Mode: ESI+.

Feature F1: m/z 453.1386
69.0342 52 C4H5O+
81.0340 43 C5H5O+
85.0290 155 C4H5O2+
91.0547 30
95.0496 46 C6H7O+
97.0288 62 C5H5O2+
109.0285 29
111.0442 45 C6H7O2+
119.0494 69 C8H7O+
123.0442 944 C7H7O2+
127.0391 52 C6H7O3+
135.0443 120 C8H7O2+
139.0389 999 C7H7O3+
147.0441 259 C9H7O2+
149.0597 27
151.0389 128 C8H7O3+
161.0596 87 C10H9O2+
163.0389 322 C9H7O3+
165.0546 201 C9H9O3+
177.0545 35
181.0500 53 C9H9O4+
205.0495 84 C11H9O4+
207.0645 31
229.0501 27
247.0607 45 C13H11O5+
273.0746 50
291.0863 225 C15H15O6+
301.0678 27
Result: [M+H]+ of C21H24O11; a weak lead is Catechin 7-O-glucopyranoside, OCC1OC(Oc2cc(O)c3c(c2)OC(c2ccc(O)c(O)c2)C(O)C3)C(O)C(O)C1O or something close to it. Class: Flavonoids. (p = 0.52). CE 27.5.
Ranked candidates for C21H24O11 [M+H]+: Catechin 7-O-glucopyranoside, OCC1OC(Oc2cc(O)c3c(c2)OC(c2ccc(O)c(O)c2)C(O)C3)C(O)C(O)C1O (0.09); Catechin-5-O-glucoside, OCC1OC(Oc2cc(O)cc3c2CC(O)C(c2ccc(O)c(O)c2)O3)C(O)C(O)C1O (0.05); something else (0.86)

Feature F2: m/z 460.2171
57.0343 145 C3H5O+
69.0343 399 C4H5O+
71.0497 314 C4H7O+
74.0607 199
81.0341 318 C5H5O+
85.0290 490 C4H5O2+
87.0447 191 C4H7O2+
89.0602 999 C4H9O2+
91.0545 291 C7H7+
97.0289 767 C5H5O2+
99.0444 287 C5H7O2+
105.0699 313 C8H9+
107.0857 169 C8H11+
109.0287 360 C6H5O2+
115.0393 192 C5H7O3+
119.0493 181 C8H7O+
127.0390 431 C6H7O3+
135.0652 234 C5H11O4+
137.0595 252 C8H9O2+
141.0542 143 C7H9O3+
145.0491 296 C6H9O4+
147.0439 866 C9H7O2+
159.0652 144 C7H11O4+
161.0597 203 C10H9O2+
164.1073 143 C10H14NO+
176.0915 189 C7H14NO4+
207.0650 144 C11H11O4+
252.0939 196 C20H12+•
Result: Best ion formula, uncertain: C21H34NO10+. (p = 0.83). CE 27.5.

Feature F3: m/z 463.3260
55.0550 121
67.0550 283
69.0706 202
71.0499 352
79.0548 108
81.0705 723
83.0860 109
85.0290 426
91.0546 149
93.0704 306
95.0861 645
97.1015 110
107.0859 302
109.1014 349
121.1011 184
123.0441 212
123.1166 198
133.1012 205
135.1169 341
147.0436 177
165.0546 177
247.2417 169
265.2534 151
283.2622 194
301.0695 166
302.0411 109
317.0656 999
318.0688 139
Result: Precursor loses C6H12O6 to 283.2622. Fragments with one fitting formula: 135.1169 C10H15+, 133.1012 C10H13+, 123.1166 C9H15+, 123.0441 C7H7O2+, 121.1011 C9H13+, 109.1014 C8H13+, 107.0859 C8H11+, 97.1015 C7H13+, 95.0861 C7H11+, 93.0704 C7H9+, 91.0546 C7H7+, 85.0290 C4H5O2+, 83.0860 C6H11+, 81.0705 C6H9+, 79.0548 C6H7+. CE 27.5.

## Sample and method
Source given for the study: Cinnamomum camphora
Mass spectrometer: Q Exactive
Project: Reference metabolome of Cinnamomum camphora, several tissues, redundant spectra removed
